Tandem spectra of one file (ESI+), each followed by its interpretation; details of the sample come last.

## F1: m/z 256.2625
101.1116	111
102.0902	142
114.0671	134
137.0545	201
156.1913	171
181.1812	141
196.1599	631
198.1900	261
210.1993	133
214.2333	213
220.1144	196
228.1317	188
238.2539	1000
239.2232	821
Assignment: Tentative composition C16H34NO+. Observed at 80.1 min.

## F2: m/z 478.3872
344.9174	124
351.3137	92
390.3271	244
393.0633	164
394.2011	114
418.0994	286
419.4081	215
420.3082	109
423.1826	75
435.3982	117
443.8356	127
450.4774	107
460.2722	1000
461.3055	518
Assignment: Tentative composition C29H52NO4+. Observed at 80.2 min.

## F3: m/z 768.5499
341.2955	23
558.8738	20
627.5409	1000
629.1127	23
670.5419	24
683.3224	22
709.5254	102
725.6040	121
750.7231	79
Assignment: Tentative composition C43H79NO8P+. Observed at 80.2 min.

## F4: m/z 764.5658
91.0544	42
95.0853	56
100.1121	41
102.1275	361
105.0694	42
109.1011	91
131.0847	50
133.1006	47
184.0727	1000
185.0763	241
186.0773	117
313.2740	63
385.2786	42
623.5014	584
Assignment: By mass alone: 131.0847 C10H11+, 109.1011 C8H13+, 102.1275 C6H16N+, 95.0853 C7H11+. Observed at 80.2 min.

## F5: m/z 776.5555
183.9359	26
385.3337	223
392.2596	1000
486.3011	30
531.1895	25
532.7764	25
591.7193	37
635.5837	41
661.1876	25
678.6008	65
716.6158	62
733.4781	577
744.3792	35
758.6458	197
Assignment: Tentative composition C45H79NO7P+. Observed at 80.4 min.

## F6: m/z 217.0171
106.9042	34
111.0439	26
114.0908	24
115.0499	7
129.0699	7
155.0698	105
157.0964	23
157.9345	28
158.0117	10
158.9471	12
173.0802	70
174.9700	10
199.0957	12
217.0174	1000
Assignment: By mass alone: 111.0439 C6H7O2+. Observed at 80.4 min.

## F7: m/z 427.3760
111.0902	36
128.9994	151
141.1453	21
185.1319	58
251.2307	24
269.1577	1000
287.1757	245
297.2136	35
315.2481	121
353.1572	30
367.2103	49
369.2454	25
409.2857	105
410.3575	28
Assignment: The ion is C26H51O4+. This scan alone may not settle the call. Some main peaks are unassigned, so the spectrum may be mixed. Observed at 80.5 min.

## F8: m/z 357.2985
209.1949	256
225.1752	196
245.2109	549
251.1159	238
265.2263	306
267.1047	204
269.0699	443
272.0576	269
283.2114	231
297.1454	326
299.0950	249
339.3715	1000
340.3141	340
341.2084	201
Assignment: Tentative composition C21H41O4+. This scan alone may not settle the call. Some main peaks are unassigned, so the spectrum may be mixed. Observed at 80.5 min.

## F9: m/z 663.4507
439.2023	135 C26H32O4P+
495.2644	1000 C30H40O4P+
551.3275	660 C34H48O4P+
607.3896	164 C38H56O4P+
Assignment: Likely Tris(2,4-di-tert-butylphenyl)phosphate, CC(C)(C)c1ccc(OP(=O)(Oc2ccc(C(C)(C)C)cc2C(C)(C)C)Oc2ccc(C(C)(C)C)cc2C(C)(C)C)c(C(C)(C)C)c1 (C42H63O4P, [M+H]+). Estimated probability 0.80. Observed at 80.5 min.
Structure candidates for C42H63O4P [M+H]+, most likely first: Tris(2,4-di-tert-butylphenyl)phosphate, CC(C)(C)c1ccc(OP(=O)(Oc2ccc(C(C)(C)C)cc2C(C)(C)C)Oc2ccc(C(C)(C)C)cc2C(C)(C)C)c(C(C)(C)C)c1 (80%); tris(3,5-ditert-butylphenyl) phosphate, CC(C)(C)c1cc(OP(=O)(Oc2cc(C(C)(C)C)cc(C(C)(C)C)c2)Oc2cc(C(C)(C)C)cc(C(C)(C)C)c2)cc(C(C)(C)C)c1 (4%); none of these (16%)

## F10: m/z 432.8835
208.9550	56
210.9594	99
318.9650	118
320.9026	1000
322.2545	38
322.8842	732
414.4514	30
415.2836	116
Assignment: Reads as inorganic or metal-containing ion. This scan alone may not settle the call. Estimated probability 0.78. Observed at 80.6 min.

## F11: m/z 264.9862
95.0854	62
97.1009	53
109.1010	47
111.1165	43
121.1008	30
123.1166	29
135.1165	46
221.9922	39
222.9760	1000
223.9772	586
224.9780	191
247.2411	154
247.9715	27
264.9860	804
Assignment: Neutral losses: C2H2O to 222.9760. Observed at 80.7 min.

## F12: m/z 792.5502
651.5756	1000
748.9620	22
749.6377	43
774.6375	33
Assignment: Tentative composition C45H79NO8P+. Observed at 80.8 min.

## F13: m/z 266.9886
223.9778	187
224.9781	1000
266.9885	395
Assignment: Reads as inorganic or metal-containing ion. Estimated probability 0.80. Observed at 80.8 min.

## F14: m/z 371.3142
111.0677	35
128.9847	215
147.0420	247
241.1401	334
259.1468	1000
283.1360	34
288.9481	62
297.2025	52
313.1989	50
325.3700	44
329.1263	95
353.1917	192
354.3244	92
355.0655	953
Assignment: The ion is C22H43O4+. This scan alone may not settle the call. Some main peaks are unassigned, so the spectrum may be mixed. Observed at 80.8 min.

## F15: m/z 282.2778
95.0854	109 C7H11+
97.1011	161 C7H13+
100.0756	77 C5H10NO+
109.1010	91 C8H13+
111.1167	118 C8H15+
114.0912	122 C6H12NO+
121.1010	94 C9H13+
128.1067	99 C7H14NO+
135.1166	136 C10H15+
149.1322	117 C11H17+
163.1478	75
247.2415	375 C18H31+
265.2520	331 C18H33O+
282.2786	1000 C18H36NO+ precursor
Assignment: A weak lead: FA 18:1 amide, C18H35NO, [M+H]+. Estimated probability 0.53. Observed at 80.8 min.

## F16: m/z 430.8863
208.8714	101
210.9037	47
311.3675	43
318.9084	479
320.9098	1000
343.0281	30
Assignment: Candidate ion formulas, none certain: C8H9BrNaO12S+, score 0.74. Top candidate: [M+Na]+ of C8H9BrO12S. Under C8H9BrNaO12S+: peaks explained: 320.9098 C5H6BrO11+, 210.9037 C2H5BrNaO3S+. Observed at 80.9 min.

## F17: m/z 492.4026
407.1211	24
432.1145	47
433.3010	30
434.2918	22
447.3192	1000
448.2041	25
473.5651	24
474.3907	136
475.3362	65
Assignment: Tentative composition C30H54NO4+. This scan alone may not settle the call. Some main peaks are unassigned, so the spectrum may be mixed. Observed at 80.9 min.

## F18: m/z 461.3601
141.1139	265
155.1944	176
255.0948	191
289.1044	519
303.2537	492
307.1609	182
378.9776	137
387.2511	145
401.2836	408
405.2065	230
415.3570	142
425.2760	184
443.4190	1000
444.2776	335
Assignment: Tentative composition C29H49O4+. Some main peaks are unassigned, so the spectrum may be mixed. Observed at 81.0 min.

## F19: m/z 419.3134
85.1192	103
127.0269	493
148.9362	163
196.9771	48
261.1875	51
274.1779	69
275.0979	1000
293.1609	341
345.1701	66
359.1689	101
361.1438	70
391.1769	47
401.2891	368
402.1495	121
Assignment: The ion is C26H43O4+. This scan alone may not settle the call. Some main peaks are unassigned, so the spectrum may be mixed. Observed at 81.0 min.

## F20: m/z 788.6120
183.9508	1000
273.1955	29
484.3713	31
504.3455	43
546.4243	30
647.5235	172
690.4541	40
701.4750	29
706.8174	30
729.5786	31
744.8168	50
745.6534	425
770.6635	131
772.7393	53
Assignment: Tentative composition C44H87NO8P+. Observed at 81.0 min.

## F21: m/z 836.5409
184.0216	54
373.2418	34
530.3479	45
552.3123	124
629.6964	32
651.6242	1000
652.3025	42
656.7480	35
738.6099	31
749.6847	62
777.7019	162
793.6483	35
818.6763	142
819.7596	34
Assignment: Tentative composition C46H79NO10P+. This scan alone may not settle the call. Observed at 81.1 min.

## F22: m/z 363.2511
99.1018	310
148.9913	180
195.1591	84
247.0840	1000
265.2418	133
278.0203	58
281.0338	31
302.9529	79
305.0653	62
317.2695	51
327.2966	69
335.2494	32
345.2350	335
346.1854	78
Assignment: The ion is C22H35O4+. This scan alone may not settle the call. Some main peaks are unassigned, so the spectrum may be mixed. Observed at 81.1 min.

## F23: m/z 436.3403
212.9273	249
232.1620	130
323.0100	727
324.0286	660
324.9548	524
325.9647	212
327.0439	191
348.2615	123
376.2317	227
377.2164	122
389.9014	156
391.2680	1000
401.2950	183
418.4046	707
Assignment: Tentative composition C26H46NO4+. Some main peaks are unassigned, so the spectrum may be mixed. Observed at 81.1 min.

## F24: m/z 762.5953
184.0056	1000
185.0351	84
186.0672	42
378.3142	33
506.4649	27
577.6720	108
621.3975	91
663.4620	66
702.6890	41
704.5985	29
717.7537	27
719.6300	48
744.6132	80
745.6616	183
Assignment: Tentative composition C42H85NO8P+. This scan alone may not settle the call. Observed at 81.2 min.

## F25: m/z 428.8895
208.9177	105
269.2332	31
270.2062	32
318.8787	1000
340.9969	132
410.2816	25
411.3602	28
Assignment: Likely Tris(1,3-dichloro-2-propyl) phosphate, O=P(OC(CCl)CCl)(OC(CCl)CCl)OC(CCl)CCl (C9H15Cl6O4P, [M+H]+). This scan alone may not settle the call. Estimated probability 0.75. Observed at 81.2 min.
Structure candidates for C9H15Cl6O4P [M+H]+, most likely first: Tris(1,3-dichloro-2-propyl) phosphate, O=P(OC(CCl)CCl)(OC(CCl)CCl)OC(CCl)CCl (75%); none of these (25%)

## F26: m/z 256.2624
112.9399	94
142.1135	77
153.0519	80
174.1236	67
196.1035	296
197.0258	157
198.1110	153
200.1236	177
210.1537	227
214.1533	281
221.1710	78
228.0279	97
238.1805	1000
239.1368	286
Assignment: Tentative composition C16H34NO+. Observed at 81.3 min.

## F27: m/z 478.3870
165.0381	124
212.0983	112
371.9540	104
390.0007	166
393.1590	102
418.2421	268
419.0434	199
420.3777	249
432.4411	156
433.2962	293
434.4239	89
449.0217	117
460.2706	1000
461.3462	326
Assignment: Tentative composition C29H52NO4+. Observed at 81.3 min.

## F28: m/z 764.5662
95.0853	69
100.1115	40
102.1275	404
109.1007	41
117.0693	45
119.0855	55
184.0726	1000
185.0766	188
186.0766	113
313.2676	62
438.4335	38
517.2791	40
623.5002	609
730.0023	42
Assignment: By mass alone: 119.0855 C9H11+, 102.1275 C6H16N+, 95.0853 C7H11+. Observed at 81.4 min.

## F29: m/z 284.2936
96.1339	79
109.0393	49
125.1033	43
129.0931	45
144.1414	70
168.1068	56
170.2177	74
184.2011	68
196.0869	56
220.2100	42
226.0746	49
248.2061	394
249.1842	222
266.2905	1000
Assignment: Tentative composition C18H38NO+. Observed at 81.4 min.

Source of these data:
Species: Mus musculus
Mass spectrometer: LTQ Orbitrap Velos
Material: brain cortex
Strain: C57BL/6J
Method: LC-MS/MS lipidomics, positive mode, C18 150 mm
Time: 4 days
Treatment: mock (PBS)
Extract: MPLEx chloroform/methanol, lipid phase
Data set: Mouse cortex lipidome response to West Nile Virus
